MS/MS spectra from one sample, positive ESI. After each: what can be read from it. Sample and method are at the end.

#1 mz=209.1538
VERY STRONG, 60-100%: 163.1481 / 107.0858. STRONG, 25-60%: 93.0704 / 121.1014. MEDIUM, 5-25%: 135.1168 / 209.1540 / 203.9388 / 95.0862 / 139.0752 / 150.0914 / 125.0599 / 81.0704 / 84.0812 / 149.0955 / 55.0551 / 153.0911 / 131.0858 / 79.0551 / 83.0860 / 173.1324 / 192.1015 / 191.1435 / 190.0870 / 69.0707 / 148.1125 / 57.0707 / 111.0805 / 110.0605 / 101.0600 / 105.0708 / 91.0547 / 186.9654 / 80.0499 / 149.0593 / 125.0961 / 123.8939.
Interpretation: Losses from the precursor: 2 H2O to 173.1324, CH2O2 to 163.1481, C4H8 to 153.0911. Small ions: 163.1481 C12H19+, 150.0914 C9H12NO+, 148.1125 C10H14N+, 135.1168 C10H15+, 125.0961 C8H13O+, 125.0599 C7H9O2+, 121.1014 C9H13+, 111.0805 C7H11O+, 107.0858 C8H11+, 101.0600 C5H9O2+, 95.0862 C7H11+, 93.0704 C7H9+, 91.0547 C7H7+, 83.0860 C6H11+, 81.0704 C6H9+. No confident formula. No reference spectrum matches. It comes off at 175 s.

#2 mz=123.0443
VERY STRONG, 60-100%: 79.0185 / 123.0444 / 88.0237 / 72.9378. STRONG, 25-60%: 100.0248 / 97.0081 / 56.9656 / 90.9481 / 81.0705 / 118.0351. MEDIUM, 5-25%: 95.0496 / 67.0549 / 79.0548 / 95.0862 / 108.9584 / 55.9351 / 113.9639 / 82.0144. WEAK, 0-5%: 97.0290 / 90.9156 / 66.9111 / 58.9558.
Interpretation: Ion C7H7O2+, likely [M+H]+ of C7H6O2; structure open. It comes off at 222 s.

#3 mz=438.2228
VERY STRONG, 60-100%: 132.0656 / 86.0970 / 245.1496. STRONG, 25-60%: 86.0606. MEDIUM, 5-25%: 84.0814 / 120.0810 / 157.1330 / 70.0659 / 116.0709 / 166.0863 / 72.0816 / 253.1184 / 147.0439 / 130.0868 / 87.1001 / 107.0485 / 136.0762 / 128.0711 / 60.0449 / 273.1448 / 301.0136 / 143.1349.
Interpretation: Small ions: 136.0762 C8H10NO+, 132.0656 C5H10NO3+, 130.0868 C6H12NO2+, 128.0711 C6H10NO2+, 120.0810 C8H10N+, 116.0709 C5H10NO2+, 86.0970 C5H12N+, 86.0606 C4H8NO+, 84.0814 C5H10N+, 60.0449 C2H6NO+. Commonly read as 120.0810 (phenylalanine immonium), 86.0970 (leucine or isoleucine immonium), 84.0814 (lysine or pipecolate immonium), though other structures fit. Ranked ion formulas (unconfirmed): C21H32N3O7+, score 0.45. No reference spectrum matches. It comes off at 176 s.

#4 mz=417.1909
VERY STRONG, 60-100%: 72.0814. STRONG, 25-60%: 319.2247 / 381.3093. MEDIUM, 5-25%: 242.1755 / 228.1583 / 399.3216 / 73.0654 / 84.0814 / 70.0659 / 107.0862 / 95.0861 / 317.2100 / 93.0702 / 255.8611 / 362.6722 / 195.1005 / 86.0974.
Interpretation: Small ions: 107.0862 C8H11+, 95.0861 C7H11+, 93.0702 C7H9+, 84.0814 C5H10N+, 73.0654 C4H9O+, 72.0814 C4H10N+. Commonly read as 84.0814 (lysine or pipecolate immonium), though other structures fit. No confident formula. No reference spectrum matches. It comes off at 230 s.

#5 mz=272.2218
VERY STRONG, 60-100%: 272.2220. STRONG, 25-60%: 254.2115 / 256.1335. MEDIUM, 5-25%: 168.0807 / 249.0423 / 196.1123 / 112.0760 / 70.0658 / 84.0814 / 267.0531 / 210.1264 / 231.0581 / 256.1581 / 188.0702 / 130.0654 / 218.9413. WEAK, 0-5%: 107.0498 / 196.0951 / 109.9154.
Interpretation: Ion formula C15H30NO3+; adduct and structure open. It comes off at 195 s.

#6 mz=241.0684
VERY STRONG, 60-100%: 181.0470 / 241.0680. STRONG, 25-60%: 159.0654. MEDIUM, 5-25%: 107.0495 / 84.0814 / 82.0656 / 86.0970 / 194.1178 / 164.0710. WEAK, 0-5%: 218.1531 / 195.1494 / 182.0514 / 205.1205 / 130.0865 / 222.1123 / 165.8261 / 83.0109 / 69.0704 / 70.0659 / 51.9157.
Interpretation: Losses from the precursor: C2H4O2 to 181.0470. Small ions: 159.0654 C7H11O4+, 82.0656 C5H8N+. No confident formula. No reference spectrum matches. It comes off at 179 s.

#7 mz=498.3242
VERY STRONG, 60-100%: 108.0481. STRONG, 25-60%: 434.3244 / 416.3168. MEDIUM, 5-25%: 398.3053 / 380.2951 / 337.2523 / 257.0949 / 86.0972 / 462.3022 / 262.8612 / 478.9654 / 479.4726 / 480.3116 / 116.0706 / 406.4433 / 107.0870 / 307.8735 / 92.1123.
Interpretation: Ion C27H48NO5S+, likely [M+H]+ of C27H47NO5S; structure open. Likely class: Steroids and steroid derivatives. A better scan would help confirm this. It comes off at 234 s.
Annotated peaks: 416.3168 C26H42NO3+ (CH6O2S lost); 398.3053 C26H40NO2+ (CH8O3S lost); 380.2951 C26H38NO+ (CH10O4S lost); 337.2523 C24H33O+ (C3H15NO4S lost); 116.0706 C5H10NO2+; 108.0481 C3H10NOS+; 86.0972 C5H12N+
Chance of each structure for C27H47NO5S [M+H]+: 0.12 CC(CCC(=O)NCCS(C)=O)C1CCC2C3C(O)CC4CC(O)CCC4(C)C3CC(O)C12C; 0.06 CC(CCC(=O)NCCS(C)=O)C1CCC2C3C(O)C(O)C4CC(O)CCC4(C)C3CCC12C (in silico); 0.82 something else

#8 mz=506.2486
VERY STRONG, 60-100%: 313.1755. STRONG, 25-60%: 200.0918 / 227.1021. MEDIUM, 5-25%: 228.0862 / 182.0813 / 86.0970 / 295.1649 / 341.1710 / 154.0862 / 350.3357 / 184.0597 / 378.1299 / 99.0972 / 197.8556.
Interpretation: Small ions: 154.0862 C8H12NO2+, 86.0970 C5H12N+. Commonly read as 86.0970 (leucine or isoleucine immonium), though other structures fit. No confident formula. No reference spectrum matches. It comes off at 233 s.

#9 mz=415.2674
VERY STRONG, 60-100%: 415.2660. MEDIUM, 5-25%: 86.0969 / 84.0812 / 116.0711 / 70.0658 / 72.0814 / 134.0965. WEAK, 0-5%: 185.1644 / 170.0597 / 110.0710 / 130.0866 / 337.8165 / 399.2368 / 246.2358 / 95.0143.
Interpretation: Small ions: 134.0965 C9H12N+, 130.0866 C6H12NO2+, 116.0711 C5H10NO2+, 110.0710 C5H8N3+, 86.0969 C5H12N+, 84.0812 C5H10N+, 72.0814 C4H10N+, 70.0658 C4H8N+. Commonly read as 110.0710 (histidine immonium), 86.0969 (leucine or isoleucine immonium), 84.0812 (lysine or pipecolate immonium), though other structures fit. No confident formula. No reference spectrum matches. It comes off at 172 s.

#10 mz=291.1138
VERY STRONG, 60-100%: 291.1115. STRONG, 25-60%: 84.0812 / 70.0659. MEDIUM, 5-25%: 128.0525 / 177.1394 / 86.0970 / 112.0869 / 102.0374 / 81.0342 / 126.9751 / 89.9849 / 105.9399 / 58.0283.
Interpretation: Small ions: 112.0869 C5H10N3+, 86.0970 C5H12N+, 84.0812 C5H10N+, 81.0342 C5H5O+, 58.0283 C2H4NO+. Commonly read as 86.0970 (leucine or isoleucine immonium), 84.0812 (lysine or pipecolate immonium), though other structures fit. No confident formula. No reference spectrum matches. It comes off at 143 s.

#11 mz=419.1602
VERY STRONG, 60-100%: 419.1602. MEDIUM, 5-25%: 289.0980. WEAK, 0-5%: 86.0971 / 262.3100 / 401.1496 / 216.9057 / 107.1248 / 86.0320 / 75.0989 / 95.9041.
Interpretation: Ion formula C19H28N2NaO5S+; adduct and structure open. A better scan would help confirm this. It comes off at 233 s.

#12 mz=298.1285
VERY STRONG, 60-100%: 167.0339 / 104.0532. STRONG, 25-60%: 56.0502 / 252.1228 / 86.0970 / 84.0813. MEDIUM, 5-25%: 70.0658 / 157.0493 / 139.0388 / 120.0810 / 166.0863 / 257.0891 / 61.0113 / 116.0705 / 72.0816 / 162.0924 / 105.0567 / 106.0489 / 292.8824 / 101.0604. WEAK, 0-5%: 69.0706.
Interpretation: Ion formula probably C14H20NO6+. Likely class: Carboxylic acids and derivatives. It comes off at 175 s.
Annotated peaks: 257.0891 C11H15NO6+•; 252.1228 C13H18NO4+ (CH2O2 lost); 167.0339 C8H7O4+ (C6H13NO2 lost); 166.0863 C9H12NO2+ (C5H8O4 lost); 162.0924 C10H12NO+ (C4H8O5 lost); 157.0493 C7H9O4+ (C7H11NO2 lost); 139.0388 C7H7O3+ (C7H13NO3 lost); 120.0810 C8H10N+ (C6H10O6 lost); 116.0705 C5H10NO2+ (C9H10O4 lost); 101.0604 C5H9O2+ (C9H11NO4 lost); 86.0970 C5H12N+; 84.0813 C5H10N+; 72.0816 C4H10N+; 70.0658 C4H8N+; 69.0706 C5H9+; 56.0502 C3H6N+

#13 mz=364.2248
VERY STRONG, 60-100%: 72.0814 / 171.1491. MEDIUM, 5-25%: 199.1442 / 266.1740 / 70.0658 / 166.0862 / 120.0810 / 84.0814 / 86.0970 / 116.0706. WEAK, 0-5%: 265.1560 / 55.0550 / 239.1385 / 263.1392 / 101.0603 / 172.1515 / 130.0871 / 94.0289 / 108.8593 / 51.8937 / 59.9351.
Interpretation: Small ions: 171.1491 C9H19N2O+, 120.0810 C8H10N+, 116.0706 C5H10NO2+, 86.0970 C5H12N+, 84.0814 C5H10N+, 72.0814 C4H10N+, 70.0658 C4H8N+. No confident formula. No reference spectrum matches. It comes off at 168 s.

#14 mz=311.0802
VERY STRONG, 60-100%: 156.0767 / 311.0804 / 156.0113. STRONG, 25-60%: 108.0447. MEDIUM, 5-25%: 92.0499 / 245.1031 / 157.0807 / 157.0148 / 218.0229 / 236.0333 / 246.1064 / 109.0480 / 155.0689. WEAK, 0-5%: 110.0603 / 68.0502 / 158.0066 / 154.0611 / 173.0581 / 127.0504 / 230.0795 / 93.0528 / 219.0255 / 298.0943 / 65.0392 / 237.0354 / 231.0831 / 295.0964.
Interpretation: Likely Sulfadimethoxine, COc1cc(NS(=O)(=O)c2ccc(N)cc2)nc(OC)n1 (C12H14N4O4S, [M+H]+). Likely class: Benzene and substituted derivatives. It comes off at 218 s.
Annotated peaks: 311.0804 C12H15N4O4S+ (precursor); 245.1031 C12H13N4O2+ (H2O2S lost); 218.0229 C6H8N3O4S+ (*S(=O)(=O)Nc1cc(OC)nc(OC)n1); 156.0767 C6H10N3O2+ (*Nc1cc(OC)nc(OC)n1); 156.0113 C6H6NO2S+ (*S(=O)(=O)c1ccc(N)cc1); 110.0603 C6H8NO+; 108.0447 C6H6NO+; 92.0499 C6H6N+ (*c1ccc(N)cc1); 68.0502 C4H6N+
Chance of each structure for C12H14N4O4S [M+H]+: 0.79 Sulfadimethoxine, COc1cc(NS(=O)(=O)c2ccc(N)cc2)nc(OC)n1; 0.09 sulphamoprine, COc1cc(OC)nc(NS(=O)(=O)c2ccc(N)cc2)n1; 0.05 Sulfadoxine, COc1ncnc(NS(=O)(=O)c2ccc(N)cc2)c1OC; 0.07 something else

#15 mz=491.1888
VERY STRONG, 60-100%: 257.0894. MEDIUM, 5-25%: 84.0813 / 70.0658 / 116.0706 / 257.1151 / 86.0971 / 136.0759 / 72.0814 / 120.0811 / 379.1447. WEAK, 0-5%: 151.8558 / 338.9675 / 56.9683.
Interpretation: Ion formula probably C24H28N4NaO6+. It comes off at 174 s.
Annotated peaks: 257.1151 C14H18NaO3+; 136.0759 C8H10NO+; 120.0811 C8H10N+; 116.0706 C5H10NO2+; 86.0971 C5H12N+; 84.0813 C5H10N+; 72.0814 C4H10N+; 70.0658 C4H8N+

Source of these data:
Organism or sample type: Rattus norvegicus
MS platform: Q Exactive
Sample metadata: material: feces; latitude and longitude as deposited: 42.06 N, 87.67 W; method: C18 reverse phase, positive mode, Q Exactive; time: time point 1; strain: Sprague Dawley; extract: methanol-water methanol-water (1:1); treatment: control diet
Title: ONR Primary - Stool and Plasma
Accession: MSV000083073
